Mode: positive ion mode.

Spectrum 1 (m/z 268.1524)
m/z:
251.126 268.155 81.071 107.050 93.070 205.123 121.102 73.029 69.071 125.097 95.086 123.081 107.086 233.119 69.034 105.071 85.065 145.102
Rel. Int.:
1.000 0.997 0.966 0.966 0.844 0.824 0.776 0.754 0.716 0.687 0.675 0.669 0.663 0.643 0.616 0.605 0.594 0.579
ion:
[C12H20NaO4+ (NH3 lost)] [precursor] [C6H9+] [C7H7O+] [C7H9+] - [C9H13+] [C3H5O2+] [C5H9+] [C8H13O+] [C7H11+] [C8H11O+] [C8H11+] - [C4H5O+] [C8H9+] [C5H9O+] [C11H13+]
Annotation?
Ion C12H23NNaO4+, likely [M+Na]+ of C12H23NO4; structure open. This ion alone may not settle the call. It comes off at 10.0 min.

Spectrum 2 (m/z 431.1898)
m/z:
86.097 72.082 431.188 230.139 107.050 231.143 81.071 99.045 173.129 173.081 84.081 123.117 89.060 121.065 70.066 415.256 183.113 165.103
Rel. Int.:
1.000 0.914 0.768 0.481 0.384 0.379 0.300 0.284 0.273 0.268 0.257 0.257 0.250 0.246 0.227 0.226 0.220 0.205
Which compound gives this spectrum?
Small ions: 173.129 C8H17N2O2+, 165.103 C9H13N2O+, 123.117 C9H15+, 121.065 C8H9O+, 107.050 C7H7O+, 99.045 C5H7O2+, 89.060 C4H9O2+, 86.097 C5H12N+, 84.081 C5H10N+, 81.071 C6H9+, 72.082 C4H10N+, 70.066 C4H8N+. Often a marker: 89.060 (polyethylene glycol unit), 86.097 (leucine or isoleucine immonium), 84.081 (lysine or pipecolate immonium); isomers are possible. It comes off at 10.0 min.

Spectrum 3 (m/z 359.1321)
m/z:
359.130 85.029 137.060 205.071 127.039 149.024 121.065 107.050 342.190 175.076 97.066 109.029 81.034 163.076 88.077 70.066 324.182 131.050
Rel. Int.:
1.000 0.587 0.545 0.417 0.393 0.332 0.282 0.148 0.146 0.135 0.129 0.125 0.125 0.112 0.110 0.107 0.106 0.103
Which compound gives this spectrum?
Small ions: 131.050 C9H7O+, 127.039 C6H7O3+, 121.065 C8H9O+, 109.029 C6H5O2+, 107.050 C7H7O+, 97.066 C6H9O+, 85.029 C4H5O2+, 81.034 C5H5O+, 70.066 C4H8N+. Often a marker: 70.066 (proline immonium); isomers are possible. It comes off at 10.0 min.

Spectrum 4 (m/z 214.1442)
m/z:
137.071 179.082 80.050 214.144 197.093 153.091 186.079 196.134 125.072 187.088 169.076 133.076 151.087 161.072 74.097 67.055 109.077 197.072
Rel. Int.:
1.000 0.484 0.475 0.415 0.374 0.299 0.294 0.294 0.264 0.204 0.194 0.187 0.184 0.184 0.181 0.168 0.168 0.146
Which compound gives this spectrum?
Best ion formula, uncertain: C11H20NO3+. Some main peaks are unassigned, so the spectrum may be mixed. It comes off at 10.0 min.

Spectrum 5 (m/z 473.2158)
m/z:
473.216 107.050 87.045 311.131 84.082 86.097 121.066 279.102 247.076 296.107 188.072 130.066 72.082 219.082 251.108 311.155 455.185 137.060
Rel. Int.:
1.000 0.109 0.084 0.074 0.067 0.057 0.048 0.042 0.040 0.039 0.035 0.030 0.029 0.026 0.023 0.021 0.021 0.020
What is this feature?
Small ions: 130.066 C9H8N+, 121.066 C8H9O+, 107.050 C7H7O+, 87.045 C4H7O2+, 86.097 C5H12N+, 84.082 C5H10N+. Often a marker: 130.066 (indole methylene), 86.097 (leucine or isoleucine immonium), 84.082 (lysine or pipecolate immonium); isomers are possible. It comes off at 10.0 min.

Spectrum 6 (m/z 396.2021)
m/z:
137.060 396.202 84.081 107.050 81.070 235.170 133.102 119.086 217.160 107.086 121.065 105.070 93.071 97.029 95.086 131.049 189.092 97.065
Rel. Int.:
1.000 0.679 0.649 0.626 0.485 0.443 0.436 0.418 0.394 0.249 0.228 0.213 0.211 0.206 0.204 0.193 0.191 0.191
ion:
[C8H9O2+] [precursor] - [C7H7O+] [C6H9+] [C15H23O2+] [C10H13+] [C9H11+] [C15H21O+] [C8H11+] [C8H9O+] [C8H9+] [C7H9+] [C5H5O2+] [C7H11+] [C9H7O+] [C12H13O2+] [C6H9O+]
Annotation?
Best ion formula, uncertain: C20H30NO7+. It comes off at 10.0 min.

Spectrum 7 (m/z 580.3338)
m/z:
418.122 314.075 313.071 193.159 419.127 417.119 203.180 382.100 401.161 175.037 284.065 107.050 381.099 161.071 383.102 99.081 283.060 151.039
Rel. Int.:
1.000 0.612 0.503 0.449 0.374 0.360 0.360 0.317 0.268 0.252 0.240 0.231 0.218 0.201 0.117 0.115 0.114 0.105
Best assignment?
Composition C27H50NO12+; not identified further. A better scan would help confirm this. It comes off at 10.0 min.

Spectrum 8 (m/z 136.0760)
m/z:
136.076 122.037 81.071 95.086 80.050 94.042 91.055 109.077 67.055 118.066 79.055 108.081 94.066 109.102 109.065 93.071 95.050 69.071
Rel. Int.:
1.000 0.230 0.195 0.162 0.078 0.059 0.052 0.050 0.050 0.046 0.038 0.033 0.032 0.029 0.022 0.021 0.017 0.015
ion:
[precursor] - [C6H9+ (C2HNO lost)] - [C5H6N+ (C3H4O lost)] [C6H6O+•] [C7H7+ (CH3NO lost)] - [C5H7+ (C3H3NO lost)] [C8H8N+ (H2O lost)] [C6H7+ (C2H3NO lost)] [C7H10N+ (CO lost)] [C6H8N+ (C2H2O lost)] - [C7H9O+ (HCN lost)] [C7H9+ (HNCO lost)] [C6H7O+ (C2H3N lost)] [C5H9+ (C3HNO lost)]
Best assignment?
Composition C8H10NO+; not identified further. It comes off at 10.0 min.

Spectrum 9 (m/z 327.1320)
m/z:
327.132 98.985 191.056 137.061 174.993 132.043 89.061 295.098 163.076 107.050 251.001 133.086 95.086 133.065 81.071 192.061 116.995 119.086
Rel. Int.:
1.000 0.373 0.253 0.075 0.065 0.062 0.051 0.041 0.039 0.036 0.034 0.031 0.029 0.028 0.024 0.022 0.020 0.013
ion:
[precursor] - [C8H10NNaO3+•] [C8H9O2+] - [C6H7NNaO+] - - [C10H11O2+] [C7H7O+] - - [C7H11+] [C9H9O+] [C6H9+] - - -
What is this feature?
Best ion formula, uncertain: C16H20N2NaO4+. It comes off at 10.0 min.
Structure candidates for C16H20N2O4 [M+Na]+, most likely first: Tomaymycin, CC=C1CC2C(OC)Nc3cc(O)c(OC)cc3C(=O)N2C1 0.22; something else 0.78

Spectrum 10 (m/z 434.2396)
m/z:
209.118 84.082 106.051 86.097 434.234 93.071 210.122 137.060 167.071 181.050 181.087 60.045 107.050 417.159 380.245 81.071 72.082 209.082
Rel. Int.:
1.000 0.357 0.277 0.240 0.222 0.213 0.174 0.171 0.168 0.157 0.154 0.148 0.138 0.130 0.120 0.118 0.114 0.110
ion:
[C12H17O3+] [C5H10N+] [C3H8NO3+] [C5H12N+] - [C7H9+] - [C8H9O2+] [C9H11O3+] [C9H9O4+] [C10H13O3+] [C2H6NO+] [C7H7O+] - - [C6H9+] [C4H10N+] [C11H13O4+]
Best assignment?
Best ion formula, uncertain: C20H36NO9+. This ion alone may not settle the call. It comes off at 10.0 min.

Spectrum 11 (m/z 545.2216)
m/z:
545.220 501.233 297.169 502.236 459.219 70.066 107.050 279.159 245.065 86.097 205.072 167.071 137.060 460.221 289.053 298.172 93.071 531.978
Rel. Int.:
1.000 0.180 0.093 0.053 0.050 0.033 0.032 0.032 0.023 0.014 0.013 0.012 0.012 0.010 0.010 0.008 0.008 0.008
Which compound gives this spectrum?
Losses from the precursor: CO2 to 501.233. Small ions: 107.050 C7H7O+, 86.097 C5H12N+, 70.066 C4H8N+. Often a marker: 70.066 (proline immonium); isomers are possible. It comes off at 10.0 min.

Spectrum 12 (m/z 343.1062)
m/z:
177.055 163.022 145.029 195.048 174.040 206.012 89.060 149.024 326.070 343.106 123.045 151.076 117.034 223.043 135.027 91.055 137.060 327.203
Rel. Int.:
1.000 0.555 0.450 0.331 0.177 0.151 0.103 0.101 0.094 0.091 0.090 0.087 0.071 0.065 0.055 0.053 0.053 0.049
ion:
[C10H9O3+] - [C9H5O2+] - - - - [C8H5O3+] - [precursor] [C7H7O2+] [C9H11O2+] [C8H5O+] - - [C7H7+] [C8H9O2+] -
What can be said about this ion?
Ion C16H20KN2O4+, likely [M+K]+ of C16H20N2O4; structure open. This ion alone may not settle the call. It comes off at 10.0 min.

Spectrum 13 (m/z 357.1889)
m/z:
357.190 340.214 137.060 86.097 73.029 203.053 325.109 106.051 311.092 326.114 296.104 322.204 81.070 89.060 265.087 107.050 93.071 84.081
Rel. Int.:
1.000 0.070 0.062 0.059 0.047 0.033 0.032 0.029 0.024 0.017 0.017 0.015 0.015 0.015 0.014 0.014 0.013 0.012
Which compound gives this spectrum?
Small ions: 107.050 C7H7O+, 106.051 C3H8NO3+, 93.071 C7H9+, 89.060 C4H9O2+, 86.097 C5H12N+, 84.081 C5H10N+, 81.070 C6H9+, 73.029 C3H5O2+. Often a marker: 89.060 (polyethylene glycol unit), 86.097 (leucine or isoleucine immonium), 84.081 (lysine or pipecolate immonium); isomers are possible. It comes off at 10.0 min.

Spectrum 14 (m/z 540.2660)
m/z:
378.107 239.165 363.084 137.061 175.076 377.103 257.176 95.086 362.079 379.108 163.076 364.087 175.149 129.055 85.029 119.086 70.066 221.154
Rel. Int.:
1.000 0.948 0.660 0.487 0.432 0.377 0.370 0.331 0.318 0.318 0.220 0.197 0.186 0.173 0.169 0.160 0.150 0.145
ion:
- [C14H23O3+] - [C8H9O2+] [C11H11O2+] - [C14H25O4+] [C7H11+] - - [C10H11O2+] - [C13H19+] [C6H9O3+] [C4H5O2+] [C9H11+] - [C14H21O2+]
What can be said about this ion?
Ion C23H42NO13+, likely [M+NH4]+ of C23H38O13; structure open. This ion alone may not settle the call. It comes off at 10.0 min.

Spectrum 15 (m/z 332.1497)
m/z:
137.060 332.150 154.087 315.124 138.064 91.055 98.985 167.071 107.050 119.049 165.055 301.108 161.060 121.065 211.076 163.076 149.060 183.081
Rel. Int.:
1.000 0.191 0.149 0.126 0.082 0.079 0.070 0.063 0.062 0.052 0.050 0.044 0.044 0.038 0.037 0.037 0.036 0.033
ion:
[C8H9O2+] [precursor] [C8H12NO2+] [C18H19O5+ (NH3 lost)] - [C7H7+] - [C9H11O3+] [C7H7O+] [C8H7O+] [C9H9O3+] [C17H17O5+ (CH5N lost)] [C10H9O2+] - - - - -
Which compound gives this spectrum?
Tentatively COc1cc(CCC(=O)NCCc2ccc(O)c(O)c2)ccc1O or a related isomer (C18H21NO5, [M+H]+). It comes off at 10.0 min.
Structure candidates for C18H21NO5 [M+H]+, most likely first: COc1cc(CCC(=O)NCCc2ccc(O)c(O)c2)ccc1O 0.26; something else 0.74

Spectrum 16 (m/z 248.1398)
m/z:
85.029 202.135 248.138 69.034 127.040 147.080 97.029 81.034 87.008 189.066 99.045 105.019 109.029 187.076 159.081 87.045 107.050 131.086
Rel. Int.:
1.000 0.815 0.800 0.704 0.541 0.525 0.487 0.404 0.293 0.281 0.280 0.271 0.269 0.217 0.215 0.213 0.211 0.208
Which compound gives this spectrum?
Losses from the precursor: CH2O2 to 202.135, C3H9N to 189.066. Small ions: 131.086 C10H11+, 109.029 C6H5O2+, 107.050 C7H7O+, 99.045 C5H7O2+, 97.029 C5H5O2+, 87.045 C4H7O2+, 85.029 C4H5O2+, 81.034 C5H5O+. It comes off at 10.0 min.

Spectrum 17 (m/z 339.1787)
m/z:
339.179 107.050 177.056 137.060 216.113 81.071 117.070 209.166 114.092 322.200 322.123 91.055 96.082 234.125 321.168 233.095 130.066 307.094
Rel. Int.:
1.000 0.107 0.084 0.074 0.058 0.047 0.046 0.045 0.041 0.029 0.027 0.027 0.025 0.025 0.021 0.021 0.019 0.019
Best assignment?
Losses from the precursor: H2O to 321.168. Small ions: 130.066 C9H8N+, 117.070 C9H9+, 114.092 C6H12NO+, 107.050 C7H7O+, 96.082 C6H10N+, 91.055 C7H7+, 81.071 C6H9+. Often a marker: 130.066 (indole methylene), 91.055 (benzyl or tropylium); isomers are possible. It comes off at 10.0 min.

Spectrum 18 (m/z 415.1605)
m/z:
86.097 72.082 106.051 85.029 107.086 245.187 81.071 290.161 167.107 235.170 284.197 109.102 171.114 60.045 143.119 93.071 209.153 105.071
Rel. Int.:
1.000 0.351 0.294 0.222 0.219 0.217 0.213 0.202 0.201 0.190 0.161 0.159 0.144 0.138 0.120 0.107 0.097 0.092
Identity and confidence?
Small ions: 171.114 C8H15N2O2+, 167.107 C10H15O2+, 143.119 C7H15N2O+, 109.102 C8H13+, 107.086 C8H11+, 106.051 C3H8NO3+, 105.071 C8H9+, 93.071 C7H9+, 86.097 C5H12N+, 85.029 C4H5O2+, 81.071 C6H9+, 72.082 C4H10N+. Often a marker: 86.097 (leucine or isoleucine immonium); isomers are possible. It comes off at 10.0 min.

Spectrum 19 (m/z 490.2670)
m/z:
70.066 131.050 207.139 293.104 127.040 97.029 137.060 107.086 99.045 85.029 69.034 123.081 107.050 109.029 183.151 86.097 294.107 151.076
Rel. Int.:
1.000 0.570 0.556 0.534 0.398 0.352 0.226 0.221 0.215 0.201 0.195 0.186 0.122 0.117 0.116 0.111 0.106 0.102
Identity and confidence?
Small ions: 151.076 C9H11O2+, 127.040 C6H7O3+, 123.081 C8H11O+, 109.029 C6H5O2+, 107.086 C8H11+, 107.050 C7H7O+, 99.045 C5H7O2+, 97.029 C5H5O2+, 86.097 C5H12N+, 85.029 C4H5O2+, 69.034 C4H5O+. It comes off at 10.0 min.

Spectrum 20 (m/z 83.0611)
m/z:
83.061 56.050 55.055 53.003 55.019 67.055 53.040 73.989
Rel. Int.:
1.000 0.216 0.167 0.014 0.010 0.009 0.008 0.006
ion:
[precursor] [C3H6N+ (HCN lost)] - - - - - -
Best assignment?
Best ion formula, uncertain: C4H7N2+. It comes off at 10.1 min.
Structure candidates for C4H6N2 [M+H]+, most likely first: Fomepizole, Cc1cn[nH]c1 0.09; 4-methylimidazole, Cc1cnc[nH]1 0.07; 1-Methylimidazole, Cn1ccnc1 0.05; 2-Methylimidazole, Cc1ncc[nH]1 0.04; something else 0.75

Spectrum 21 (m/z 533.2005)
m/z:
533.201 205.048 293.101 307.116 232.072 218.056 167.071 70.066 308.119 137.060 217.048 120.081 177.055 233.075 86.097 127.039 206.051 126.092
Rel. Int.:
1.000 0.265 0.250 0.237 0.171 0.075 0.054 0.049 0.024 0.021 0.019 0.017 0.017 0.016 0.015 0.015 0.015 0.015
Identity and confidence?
Small ions: 137.060 C8H9O2+, 126.092 C7H12NO+, 120.081 C8H10N+, 86.097 C5H12N+, 70.066 C4H8N+. Often a marker: 70.066 (proline immonium); isomers are possible. It comes off at 10.1 min.

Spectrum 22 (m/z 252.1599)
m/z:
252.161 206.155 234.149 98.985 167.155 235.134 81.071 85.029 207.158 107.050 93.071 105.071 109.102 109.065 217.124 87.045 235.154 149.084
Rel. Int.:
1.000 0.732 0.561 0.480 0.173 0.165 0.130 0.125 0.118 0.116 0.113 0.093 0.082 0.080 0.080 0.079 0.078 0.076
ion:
[precursor] [C13H20NO+ (CH2O2 lost)] [C14H20NO2+ (H2O lost)] - - [C14H19O3+ (NH3 lost)] [C6H9+] [C4H5O2+] - [C7H7O+] [C7H9+] [C8H9+] [C8H13+] [C7H9O+] [C14H17O2+ (H2O + NH3 lost)] [C4H7O2+] - [C9H11NO+•]
Best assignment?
Ion C14H22NO3+, likely [M+H]+ of C14H21NO3; structure open. It comes off at 10.1 min.

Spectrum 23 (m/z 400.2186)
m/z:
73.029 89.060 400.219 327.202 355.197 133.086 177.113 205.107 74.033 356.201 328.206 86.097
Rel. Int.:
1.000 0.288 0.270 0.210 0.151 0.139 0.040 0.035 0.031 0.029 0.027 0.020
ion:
[C3H5O2+] [C4H9O2+] [precursor] [C14H31O8+ (C2H3NO2 lost)] [C15H31O9+ (CH3NO lost)] [C6H13O3+] - - - - - -
Which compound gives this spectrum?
Best ion formula, uncertain: C16H34NO10+. It comes off at 10.1 min.
Structure candidates for C16H30O10 [M+NH4]+, most likely first: O=C(O)CCOCCOCCOCCOCCOCCOCCC(=O)O 0.38; O=COCCOCCOCCOCCOCCOCCOCCOC=O (in silico) 0.03; something else 0.59

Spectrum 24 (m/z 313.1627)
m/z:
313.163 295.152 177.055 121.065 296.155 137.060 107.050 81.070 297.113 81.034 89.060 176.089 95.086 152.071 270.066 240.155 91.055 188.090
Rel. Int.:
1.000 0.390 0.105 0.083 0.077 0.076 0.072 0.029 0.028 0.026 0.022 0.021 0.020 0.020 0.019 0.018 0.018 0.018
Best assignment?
Losses from the precursor: H2O to 295.152. Small ions: 152.071 C8H10NO2+, 121.065 C8H9O+, 107.050 C7H7O+, 95.086 C7H11+, 89.060 C4H9O2+, 81.070 C6H9+, 81.034 C5H5O+. Ranked ion formulas (unconfirmed): C20H25OS+ (score 0.20, explains 51%). It comes off at 10.1 min.

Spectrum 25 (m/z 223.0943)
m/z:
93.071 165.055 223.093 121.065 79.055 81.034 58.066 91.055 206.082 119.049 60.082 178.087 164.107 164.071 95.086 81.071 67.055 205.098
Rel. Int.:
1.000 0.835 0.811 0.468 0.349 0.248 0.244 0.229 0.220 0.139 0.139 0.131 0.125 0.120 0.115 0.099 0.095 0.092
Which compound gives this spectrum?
Small ions: 95.086 C7H11+, 93.071 C7H9+, 81.034 C5H5O+, 79.055 C6H7+. It comes off at 10.1 min.

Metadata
Organism or sample type: Cyrtopodium glutiniferum
Acquired on: Q Exactive Plus
Preparation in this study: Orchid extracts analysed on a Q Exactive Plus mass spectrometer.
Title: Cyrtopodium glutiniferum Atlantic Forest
